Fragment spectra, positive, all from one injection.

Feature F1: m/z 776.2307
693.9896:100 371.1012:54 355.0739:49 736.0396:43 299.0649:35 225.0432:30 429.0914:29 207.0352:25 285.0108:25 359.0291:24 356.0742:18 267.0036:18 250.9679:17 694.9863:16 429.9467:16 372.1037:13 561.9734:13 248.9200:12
Likely siloxane background ion. A better scan would help confirm this. Eluted at 9.0 min.

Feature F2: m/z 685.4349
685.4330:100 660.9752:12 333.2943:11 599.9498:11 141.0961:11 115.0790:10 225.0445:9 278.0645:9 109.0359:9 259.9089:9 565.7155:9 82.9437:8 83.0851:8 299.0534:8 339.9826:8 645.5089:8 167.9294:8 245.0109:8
Composition C42H63NaO4P+; not identified further. This ion alone may not settle the call. Eluted at 9.1 min.

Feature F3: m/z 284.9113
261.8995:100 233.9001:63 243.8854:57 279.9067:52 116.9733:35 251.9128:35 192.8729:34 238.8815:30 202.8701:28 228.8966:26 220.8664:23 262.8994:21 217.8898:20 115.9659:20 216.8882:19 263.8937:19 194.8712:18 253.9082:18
Likely inorganic or metal-containing ion. A better scan would help confirm this. Eluted at 8.8 min.

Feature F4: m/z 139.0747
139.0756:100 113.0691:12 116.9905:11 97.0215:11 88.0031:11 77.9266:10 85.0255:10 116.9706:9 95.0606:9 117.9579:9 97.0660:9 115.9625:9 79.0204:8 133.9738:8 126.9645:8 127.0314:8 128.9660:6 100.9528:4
Composition C8H11O2+; not identified further. A better scan would help confirm this. Eluted at 8.5 min.

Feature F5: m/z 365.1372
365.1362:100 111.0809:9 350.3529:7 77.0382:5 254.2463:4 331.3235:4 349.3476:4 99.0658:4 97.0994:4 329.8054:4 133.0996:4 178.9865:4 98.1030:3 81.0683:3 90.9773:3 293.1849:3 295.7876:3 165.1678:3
Ion formula probably C20H22NaO5+. This ion alone may not settle the call. Eluted at 8.8 min.

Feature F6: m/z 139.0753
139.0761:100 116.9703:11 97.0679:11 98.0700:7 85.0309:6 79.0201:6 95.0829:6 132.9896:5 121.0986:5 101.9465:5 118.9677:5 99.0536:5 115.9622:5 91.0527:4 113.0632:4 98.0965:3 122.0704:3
Ion formula probably C8H11O2+. Eluted at 9.1 min.

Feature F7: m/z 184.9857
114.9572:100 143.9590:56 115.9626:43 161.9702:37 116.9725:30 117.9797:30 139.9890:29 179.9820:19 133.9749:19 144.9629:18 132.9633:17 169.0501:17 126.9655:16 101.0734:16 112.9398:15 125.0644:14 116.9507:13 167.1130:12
Likely inorganic or metal-containing ion. A better scan would help confirm this. Eluted at 8.6 min.

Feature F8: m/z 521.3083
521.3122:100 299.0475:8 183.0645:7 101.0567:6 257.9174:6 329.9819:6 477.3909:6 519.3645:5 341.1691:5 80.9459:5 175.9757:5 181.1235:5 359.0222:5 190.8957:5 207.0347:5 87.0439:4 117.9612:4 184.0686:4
Ion formula probably C27H46NaO8+. The call may need more than this one scan. Eluted at 8.9 min.

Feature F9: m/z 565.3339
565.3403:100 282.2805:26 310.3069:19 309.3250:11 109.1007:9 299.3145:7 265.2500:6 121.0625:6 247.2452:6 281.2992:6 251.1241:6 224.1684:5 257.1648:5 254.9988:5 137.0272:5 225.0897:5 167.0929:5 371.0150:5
Small ions: 109.1007 C8H13+. Eluted at 8.9 min.

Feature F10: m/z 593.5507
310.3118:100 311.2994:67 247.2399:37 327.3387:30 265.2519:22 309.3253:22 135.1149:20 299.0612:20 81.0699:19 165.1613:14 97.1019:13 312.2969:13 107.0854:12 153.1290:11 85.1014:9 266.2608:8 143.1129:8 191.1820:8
Composition C38H73O4+; not identified further. A better scan would help confirm this. Much of the strong signal is not assigned to this ion. Eluted at 8.9 min.

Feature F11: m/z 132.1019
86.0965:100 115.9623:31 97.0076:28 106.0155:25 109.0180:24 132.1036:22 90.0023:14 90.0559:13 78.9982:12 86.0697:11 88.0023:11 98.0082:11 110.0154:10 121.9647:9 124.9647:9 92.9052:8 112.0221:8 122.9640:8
Composition C6H14NO2+; not identified further. A better scan would help confirm this. Much of the strong signal is not assigned to this ion. Eluted at 8.8 min.

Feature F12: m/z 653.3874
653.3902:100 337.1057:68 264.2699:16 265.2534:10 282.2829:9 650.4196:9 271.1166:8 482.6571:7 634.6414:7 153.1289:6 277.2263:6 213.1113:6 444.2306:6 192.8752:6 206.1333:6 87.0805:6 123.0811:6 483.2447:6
Small ions: 123.0811 C8H11O+. Eluted at 8.8 min.

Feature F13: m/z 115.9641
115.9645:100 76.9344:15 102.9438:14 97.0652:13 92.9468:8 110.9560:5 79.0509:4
Likely inorganic or metal-containing ion. Eluted at 8.9 min.

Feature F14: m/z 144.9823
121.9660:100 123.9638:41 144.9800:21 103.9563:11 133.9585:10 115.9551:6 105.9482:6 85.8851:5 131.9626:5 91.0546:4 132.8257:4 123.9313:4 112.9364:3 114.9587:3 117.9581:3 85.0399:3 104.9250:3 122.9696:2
Likely inorganic or metal-containing ion. Eluted at 8.6 min.

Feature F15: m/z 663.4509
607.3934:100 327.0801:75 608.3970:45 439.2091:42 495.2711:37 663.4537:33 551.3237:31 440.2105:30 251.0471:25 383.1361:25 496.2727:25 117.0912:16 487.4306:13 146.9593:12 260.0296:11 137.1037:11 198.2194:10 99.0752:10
[M+H]+ of C42H63O4P, probably Tris(2,4-di-tert-butylphenyl)phosphate, CC(C)(C)c1ccc(OP(=O)(Oc2ccc(C(C)(C)C)cc2C(C)(C)C)Oc2ccc(C(C)(C)C)cc2C(C)(C)C)c(C(C)(C)C)c1. Eluted at 9.0 min.

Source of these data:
Instrument: maXis
Study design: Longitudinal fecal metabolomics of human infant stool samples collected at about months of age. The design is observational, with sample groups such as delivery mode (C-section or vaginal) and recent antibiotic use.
Run type: pooled QC
Study: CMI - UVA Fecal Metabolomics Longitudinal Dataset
Tags: CMI, GNPS, Fecal, Metabolomics
